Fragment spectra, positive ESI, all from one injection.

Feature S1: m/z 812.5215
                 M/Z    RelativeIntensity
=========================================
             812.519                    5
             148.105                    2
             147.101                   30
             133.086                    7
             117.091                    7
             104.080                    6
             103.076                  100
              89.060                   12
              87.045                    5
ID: Tentatively COCCOCCOCCOCCOCCOCCOCCOCCOCCOCCOCCOCCOCCOCCOCCOCCOCCOC (C36H74O18, [M+NH4]+). Likely class: Organooxygen compounds. tR 3.5 min.
Ranked candidates for C36H74O18 [M+NH4]+: 0.58 COCCOCCOCCOCCOCCOCCOCCOCCOCCOCCOCCOCCOCCOCCOCCOCCOCCOC | 0.05 COCCOCCOCCOCCOCCOCC(COCCOCCOCCOCCOCCOC)OCCOCCOCCOCCOCCOC | 0.37 not listed
Peak formulas, by exact mass: 812.519 precursor | 147.101 C7H15O3+ | 117.091 C6H13O2+ | 103.076 C5H11O2+ | 89.060 C4H9O2+ | 87.045 C4H7O2+

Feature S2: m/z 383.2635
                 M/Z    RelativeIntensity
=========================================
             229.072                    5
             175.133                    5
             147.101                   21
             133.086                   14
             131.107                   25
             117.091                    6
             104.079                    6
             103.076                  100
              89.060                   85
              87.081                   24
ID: Tentatively CCCOCCOCCOCCOCCOCCOCCOCCOC (C18H38O8, [M+H]+). Likely class: Organooxygen compounds. tR 3.5 min.
Ranked candidates for C18H38O8 [M+H]+: 0.52 CCCOCCOCCOCCOCCOCCOCCOCCOC | 0.13 COCCOCCOCCOCCOCCOCCOCCOC(C)C | 0.35 not listed
Peak formulas, by exact mass: 175.133 C9H19O3+ | 147.101 C7H15O3+ | 131.107 C7H15O2+ | 117.091 C6H13O2+ | 103.076 C5H11O2+ | 89.060 C4H9O2+ | 87.081 C5H11O+

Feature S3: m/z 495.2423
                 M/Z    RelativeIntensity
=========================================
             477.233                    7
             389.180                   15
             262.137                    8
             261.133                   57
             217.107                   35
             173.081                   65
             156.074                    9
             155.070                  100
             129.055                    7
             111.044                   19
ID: Ion formula probably C22H39O12+. This ion alone may not settle the call. tR 3.4 min.
Peak formulas, by exact mass: 477.233 C22H37O11+ (loss of H2O) | 389.180 C18H29O9+ | 261.133 C12H21O6+ | 217.107 C10H17O5+ | 129.055 C6H9O3+ | 111.044 C6H7O2+

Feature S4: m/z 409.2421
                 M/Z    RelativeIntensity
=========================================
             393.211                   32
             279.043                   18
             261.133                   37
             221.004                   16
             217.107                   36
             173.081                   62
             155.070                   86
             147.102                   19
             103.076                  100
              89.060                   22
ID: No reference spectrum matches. Ranked ion formulas (unconfirmed): C19H37O9+ (score 0.39, explains 79%). Small ions: 89.060 C4H9O2+. Often a marker: 89.060 (polyethylene glycol unit); isomers are possible. tR 3.5 min.

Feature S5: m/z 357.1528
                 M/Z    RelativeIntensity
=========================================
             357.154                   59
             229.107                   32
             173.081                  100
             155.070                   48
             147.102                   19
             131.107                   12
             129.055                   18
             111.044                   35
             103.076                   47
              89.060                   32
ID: Ion formula probably C17H25O8+. tR 3.5 min.
Peak formulas, by exact mass: 357.154 precursor | 229.107 C11H17O5+ | 147.102 C7H15O3+ | 131.107 C7H15O2+ | 129.055 C6H9O3+ | 111.044 C6H7O2+ | 103.076 C5H11O2+ | 89.060 C4H9O2+

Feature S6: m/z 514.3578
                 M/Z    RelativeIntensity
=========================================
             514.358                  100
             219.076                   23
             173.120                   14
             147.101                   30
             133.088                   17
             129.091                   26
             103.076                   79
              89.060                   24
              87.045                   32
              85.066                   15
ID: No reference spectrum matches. Ranked ion formulas (unconfirmed): C24H52NO10+ (score 0.30, explains 93%). Small ions: 89.060 C4H9O2+, 87.045 C4H7O2+, 85.066 C5H9O+. Often a marker: 89.060 (polyethylene glycol unit); isomers are possible. tR 3.4 min.

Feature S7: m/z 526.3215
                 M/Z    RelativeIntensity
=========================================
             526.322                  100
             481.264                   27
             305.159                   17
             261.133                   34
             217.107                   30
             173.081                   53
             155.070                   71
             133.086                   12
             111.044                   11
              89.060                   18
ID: Ion formula probably C24H48NO11+. tR 3.4 min.
Peak formulas, by exact mass: 526.322 precursor | 481.264 C22H41O11+ (loss of C2H7N) | 305.159 C14H25O7+ | 261.133 C12H21O6+ | 217.107 C10H17O5+ | 111.044 C6H7O2+ | 89.060 C4H9O2+

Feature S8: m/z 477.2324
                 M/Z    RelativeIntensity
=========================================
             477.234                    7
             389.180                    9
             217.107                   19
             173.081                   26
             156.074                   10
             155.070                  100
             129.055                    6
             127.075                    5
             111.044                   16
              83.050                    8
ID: Likely formula C22H36O11 ([M+H]+, ion C22H37O11+). tR 3.4 min.
Ranked candidates for C22H36O11 [M+H]+: 0.20 O=C1CCCCC(=O)OCCOCCOC(=O)CCCCC(=O)OCCOCCOCCO1 (in silico) | 0.80 not listed
Peak formulas, by exact mass: 477.234 precursor | 389.180 C18H29O9+ (loss of C4H8O2) | 217.107 C10H17O5+ | 129.055 C6H9O3+ | 127.075 C7H11O2+ | 111.044 C6H7O2+ | 83.050 C5H7O+

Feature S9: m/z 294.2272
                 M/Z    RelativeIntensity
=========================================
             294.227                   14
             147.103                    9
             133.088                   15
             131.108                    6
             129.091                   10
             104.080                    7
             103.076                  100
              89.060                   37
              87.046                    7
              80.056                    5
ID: Ion formula probably C14H32NO5+. tR 3.4 min.
Peak formulas, by exact mass: 294.227 precursor | 131.108 C7H15O2+ | 129.091 C7H13O2+ | 103.076 C5H11O2+ | 89.060 C4H9O2+ | 87.046 C4H7O2+

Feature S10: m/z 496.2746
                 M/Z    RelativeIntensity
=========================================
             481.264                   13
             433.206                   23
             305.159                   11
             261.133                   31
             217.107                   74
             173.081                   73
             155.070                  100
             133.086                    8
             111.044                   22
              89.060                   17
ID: Likely formula C22H38O11 ([M+NH4]+, ion C22H42NO11+). tR 3.4 min.
Peak formulas, by exact mass: 433.206 C20H33O10+ (loss of C2H9NO) | 305.159 C14H25O7+ | 261.133 C12H21O6+ | 217.107 C10H17O5+ | 111.044 C6H7O2+ | 89.060 C4H9O2+

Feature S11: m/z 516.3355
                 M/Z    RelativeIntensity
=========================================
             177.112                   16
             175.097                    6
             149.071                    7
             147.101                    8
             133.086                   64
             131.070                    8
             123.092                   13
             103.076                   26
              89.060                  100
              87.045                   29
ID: Ion formula probably C23H50NO11+. tR 3.4 min.
Ranked candidates for C23H46O11 [M+NH4]+: 0.15 C=CCOCCOCCOCCOCCOCCOCCOCCOCCOCCOCCO | 0.07 C=C(C)OCCOCCOCCOCCOCCOCCOCCOCCOCCOCCO (in silico) | 0.78 not listed
Peak formulas, by exact mass: 177.112 C8H17O4+ | 175.097 C8H15O4+ | 147.101 C7H15O3+ | 131.070 C6H11O3+ | 103.076 C5H11O2+ | 89.060 C4H9O2+ | 87.045 C4H7O2+

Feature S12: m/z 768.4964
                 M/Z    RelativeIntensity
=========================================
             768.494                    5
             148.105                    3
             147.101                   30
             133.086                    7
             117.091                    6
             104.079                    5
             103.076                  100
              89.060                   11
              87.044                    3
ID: Tentatively COCCOCCOCCOCCOCCOCCOCCOCCOCCOCCOCCOCCOCCOCCOCCOCCOC (C34H70O17, [M+NH4]+). Likely class: Organooxygen compounds. tR 3.4 min.
Ranked candidates for C34H70O17 [M+NH4]+: 0.64 COCCOCCOCCOCCOCCOCCOCCOCCOCCOCCOCCOCCOCCOCCOCCOCCOC | 0.36 not listed
Peak formulas, by exact mass: 768.494 precursor | 147.101 C7H15O3+ | 117.091 C6H13O2+ | 103.076 C5H11O2+ | 89.060 C4H9O2+

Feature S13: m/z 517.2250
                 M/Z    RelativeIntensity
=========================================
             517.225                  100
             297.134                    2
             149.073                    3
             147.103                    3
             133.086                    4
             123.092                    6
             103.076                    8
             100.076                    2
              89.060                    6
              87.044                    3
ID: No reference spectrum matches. No confident formula. Small ions: 123.092 C7H11N2+, 89.060 C4H9O2+, 87.044 C4H7O2+. Often a marker: 89.060 (polyethylene glycol unit); isomers are possible. tR 3.4 min.

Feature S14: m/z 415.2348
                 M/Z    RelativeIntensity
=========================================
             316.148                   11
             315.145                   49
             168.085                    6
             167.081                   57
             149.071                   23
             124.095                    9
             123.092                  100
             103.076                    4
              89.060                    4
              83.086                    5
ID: Ion formula probably C22H31N4O4+. tR 3.4 min.
Peak formulas, by exact mass: 315.145 C16H19N4O3+ | 167.081 C8H11N2O2+ | 149.071 C8H9N2O+ | 123.092 C7H11N2+ | 83.086 C6H11+

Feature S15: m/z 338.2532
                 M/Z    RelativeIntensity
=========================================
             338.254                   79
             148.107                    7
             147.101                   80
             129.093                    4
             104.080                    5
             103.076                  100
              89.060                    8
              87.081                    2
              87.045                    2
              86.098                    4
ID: Ion formula probably C16H36NO6+. tR 3.5 min.
Peak formulas, by exact mass: 338.254 precursor | 147.101 C7H15O3+ | 129.093 C7H13O2+ | 103.076 C5H11O2+ | 89.060 C4H9O2+ | 86.098 C5H12N+

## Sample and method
Source: Homo sapiens
Acquired on: Q Exactive
Preparation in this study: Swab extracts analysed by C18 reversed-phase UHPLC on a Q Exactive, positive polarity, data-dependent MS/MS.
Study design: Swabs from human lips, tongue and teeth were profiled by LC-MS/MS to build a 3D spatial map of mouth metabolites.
Material: mouth swab
Method: C18 RP-UHPLC, Q Exactive, positive mode
Dataset: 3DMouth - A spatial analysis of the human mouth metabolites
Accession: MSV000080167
